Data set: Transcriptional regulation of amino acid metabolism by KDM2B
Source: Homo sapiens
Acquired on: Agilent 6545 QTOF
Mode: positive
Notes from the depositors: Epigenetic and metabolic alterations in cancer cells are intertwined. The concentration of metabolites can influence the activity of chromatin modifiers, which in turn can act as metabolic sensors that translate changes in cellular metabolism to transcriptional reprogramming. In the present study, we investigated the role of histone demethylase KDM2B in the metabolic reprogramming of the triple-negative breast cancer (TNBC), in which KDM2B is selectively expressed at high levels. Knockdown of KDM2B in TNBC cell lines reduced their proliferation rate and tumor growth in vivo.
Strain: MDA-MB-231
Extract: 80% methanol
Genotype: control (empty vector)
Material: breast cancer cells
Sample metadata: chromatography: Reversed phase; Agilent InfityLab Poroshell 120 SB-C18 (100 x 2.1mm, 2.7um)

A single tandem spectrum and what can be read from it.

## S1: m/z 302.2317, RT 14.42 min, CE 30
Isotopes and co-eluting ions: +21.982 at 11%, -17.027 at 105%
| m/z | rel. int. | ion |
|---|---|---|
| 57.0708 | 368 | C4H9+ |
| 69.0706 | 275 | C5H9+ |
| 71.0862 | 166 | C5H11+ |
| 81.0706 | 198 | C6H9+ |
| 83.0861 | 302 | C6H11+ |
| 95.0862 | 312 | C7H11+ |
| 97.1016 | 439 | C7H13+ |
| 99.0442 | 189 | C5H7O2+ |
| 101.0236 | 496 | C4H5O3+ |
| 109.1013 | 334 | C8H13+ |
| 111.1176 | 345 | C8H15+ |
| 113.0601 | 177 | C6H9O2+ |
| 121.1022 | 196 | C9H13+ |
| 123.0815 | 261 | C8H11O+ |
| 151.0766 | 274 | C9H11O2+ |
| 197.0805 | 447 |  |
| 211.0955 | 965 |  |
| 221.1920 | 546 |  |
| 239.2017 | 186 | C15H27O2+ |
| 240.2331 | 215 | C15H30NO+ |
| 249.1842 | 999 |  |
| 267.1962 | 307 | C16H27O3+ |
Assignment: Composition C16H32NO4+; not identified further.
